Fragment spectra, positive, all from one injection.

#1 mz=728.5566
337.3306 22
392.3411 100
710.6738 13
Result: The ion is C41H79NO7P+. A better scan would help confirm this. It comes off at 22.1 min.

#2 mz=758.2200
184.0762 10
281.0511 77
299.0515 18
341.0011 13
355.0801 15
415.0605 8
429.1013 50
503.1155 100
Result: Likely siloxane background ion. A better scan would help confirm this. It comes off at 22.9 min.

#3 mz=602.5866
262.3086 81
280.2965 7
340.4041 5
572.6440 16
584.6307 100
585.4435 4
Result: The ion is C40H76NO2+. A better scan would help confirm this. Much of the strong signal is not assigned to this ion. It comes off at 23.7 min.

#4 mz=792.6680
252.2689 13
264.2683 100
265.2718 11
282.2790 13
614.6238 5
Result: Probably HexCer 42:2;O2, C48H91NO8, as [M+H-H2O]+. It comes off at 23.5 min.
Peak assignments: 252.2689 C17H34N+ | 264.2683 C18H34N+ | 282.2790 C18H36NO+ | 614.6238 C42H80NO+

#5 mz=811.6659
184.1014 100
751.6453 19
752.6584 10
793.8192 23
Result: Probably SM 42:3;O2, C47H91N2O6P, as [M+H]+. A better scan would help confirm this. It comes off at 22.2 min.
Peak assignments: 751.6453 C45H88N2O4P+ (loss of C2H4O2)

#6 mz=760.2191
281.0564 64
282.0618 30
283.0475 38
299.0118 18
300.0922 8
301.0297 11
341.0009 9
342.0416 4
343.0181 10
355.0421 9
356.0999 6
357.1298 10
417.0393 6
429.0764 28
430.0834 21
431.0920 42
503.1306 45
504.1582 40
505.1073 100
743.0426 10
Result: Likely siloxane background ion. A better scan would help confirm this. It comes off at 22.8 min.

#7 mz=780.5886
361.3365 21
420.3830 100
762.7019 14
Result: Best ion formula, uncertain: C45H83NO7P+. Class: Glycerophospholipids. A better scan would help confirm this. It comes off at 23.1 min.
Peak assignments: 420.3830 C27H50NO2+

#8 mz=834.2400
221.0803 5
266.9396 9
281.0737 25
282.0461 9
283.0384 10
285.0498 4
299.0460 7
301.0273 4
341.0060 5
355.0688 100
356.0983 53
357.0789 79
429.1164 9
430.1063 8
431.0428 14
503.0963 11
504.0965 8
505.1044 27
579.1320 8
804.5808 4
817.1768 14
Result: Likely siloxane background ion. A better scan would help confirm this. It comes off at 23.6 min.

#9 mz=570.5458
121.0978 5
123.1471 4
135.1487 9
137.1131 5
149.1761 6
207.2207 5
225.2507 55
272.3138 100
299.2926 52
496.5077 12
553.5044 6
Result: Best ion formula, uncertain: C35H72NO4+. A better scan would help confirm this. It comes off at 22.7 min.

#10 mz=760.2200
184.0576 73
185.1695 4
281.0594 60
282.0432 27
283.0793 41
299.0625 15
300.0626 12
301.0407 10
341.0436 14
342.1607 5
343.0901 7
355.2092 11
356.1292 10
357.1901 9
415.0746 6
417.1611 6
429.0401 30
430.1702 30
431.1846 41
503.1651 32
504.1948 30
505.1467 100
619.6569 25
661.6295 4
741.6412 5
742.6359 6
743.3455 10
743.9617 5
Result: Likely siloxane background ion. A better scan would help confirm this. It comes off at 23.0 min.

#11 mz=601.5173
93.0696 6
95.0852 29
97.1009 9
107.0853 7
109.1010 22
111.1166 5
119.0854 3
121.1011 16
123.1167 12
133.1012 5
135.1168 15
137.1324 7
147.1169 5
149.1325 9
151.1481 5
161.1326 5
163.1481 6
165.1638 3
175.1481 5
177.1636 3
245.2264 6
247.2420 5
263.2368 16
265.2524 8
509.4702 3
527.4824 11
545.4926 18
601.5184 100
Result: Best ion formula, uncertain: C39H69O4+. It comes off at 22.5 min.
Peak assignments: 93.0696 C7H9+ | 95.0852 C7H11+ | 97.1009 C7H13+ | 107.0853 C8H11+ | 109.1010 C8H13+ | 111.1166 C8H15+ | 119.0854 C9H11+ | 121.1011 C9H13+ | 123.1167 C9H15+ | 133.1012 C10H13+ | 135.1168 C10H15+ | 137.1324 C10H17+ | 147.1169 C11H15+ | 149.1325 C11H17+ | 151.1481 C11H19+ | 161.1326 C12H17+ | 163.1481 C12H19+ | 165.1638 C12H21+ | 175.1481 C13H19+ | 177.1636 C13H21+ | 245.2264 C18H29+ | 247.2420 C18H31+ | 263.2368 C18H31O+ | 265.2524 C18H33O+ | 509.4702 C36H61O+ (loss of C3H8O3) | 527.4824 C36H63O2+ (loss of C3H6O2) | 545.4926 C36H65O3+ (loss of C3H4O) | 601.5184 precursor

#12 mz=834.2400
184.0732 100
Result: Likely siloxane background ion. A better scan would help confirm this. It comes off at 23.7 min.

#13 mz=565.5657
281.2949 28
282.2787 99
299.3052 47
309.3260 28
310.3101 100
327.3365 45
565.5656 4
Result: [M+H]+ of C36H72N2O2; probably N-[2-(hexadecanoylamino)ethyl]octadecanamide, CCCCCCCCCCCCCCCCCC(=O)NCCNC(=O)CCCCCCCCCCCCCCC or a near isomer. Class: Fatty Acyls. It comes off at 22.9 min.
Ranked candidates for C36H72N2O2 [M+H]+: 73% N-[2-(hexadecanoylamino)ethyl]octadecanamide, CCCCCCCCCCCCCCCCCC(=O)NCCNC(=O)CCCCCCCCCCCCCCC | 27% other
Peak assignments: 281.2949 C18H37N2+ | 282.2787 C18H36NO+ | 299.3052 C18H39N2O+ | 309.3260 C20H41N2+ | 310.3101 C20H40NO+ | 327.3365 C20H43N2O+ | 565.5656 precursor

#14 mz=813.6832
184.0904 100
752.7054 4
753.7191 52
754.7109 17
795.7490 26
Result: The ion is C47H94N2O6P+. A better scan would help confirm this. It comes off at 23.6 min.

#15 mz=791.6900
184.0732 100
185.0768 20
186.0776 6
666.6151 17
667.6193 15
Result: A weak lead: SM 40:0;O2, C45H93N2O6P, [M+H]+. The selected precursor is its M+2 isotope peak. It comes off at 23.7 min.

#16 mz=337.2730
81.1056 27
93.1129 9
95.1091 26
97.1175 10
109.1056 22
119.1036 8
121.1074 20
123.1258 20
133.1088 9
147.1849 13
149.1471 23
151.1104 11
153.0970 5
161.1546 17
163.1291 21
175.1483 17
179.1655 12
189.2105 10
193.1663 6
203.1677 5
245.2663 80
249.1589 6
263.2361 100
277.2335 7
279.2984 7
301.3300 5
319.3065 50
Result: The ion is C21H37O3+. Much of the strong signal is not assigned to this ion. It comes off at 22.6 min.

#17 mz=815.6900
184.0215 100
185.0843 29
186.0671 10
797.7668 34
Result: Best ion formula, uncertain: C47H94N2O6P+. The selected precursor is its M+2 isotope peak. It comes off at 23.3 min.

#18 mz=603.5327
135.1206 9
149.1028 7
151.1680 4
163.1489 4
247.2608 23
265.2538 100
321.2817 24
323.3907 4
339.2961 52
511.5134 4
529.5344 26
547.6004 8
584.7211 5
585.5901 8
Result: The ion is C39H71O4+. It comes off at 23.4 min.

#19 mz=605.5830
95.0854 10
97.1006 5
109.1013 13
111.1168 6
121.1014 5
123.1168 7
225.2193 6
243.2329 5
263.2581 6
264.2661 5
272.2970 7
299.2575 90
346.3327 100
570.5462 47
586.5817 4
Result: Mass differences fit H2O + NH3 to 570.5462. By mass alone: 123.1168 C9H15+, 121.1014 C9H13+, 111.1168 C8H15+, 109.1013 C8H13+, 97.1006 C7H13+, 95.0854 C7H11+. It comes off at 22.7 min.

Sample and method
Source: Homo sapiens
Acquired on: LTQ Velos ETD
Method: LC-MS/MS lipidomics positive mode
Clinical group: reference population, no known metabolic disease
Material: blood plasma
Title: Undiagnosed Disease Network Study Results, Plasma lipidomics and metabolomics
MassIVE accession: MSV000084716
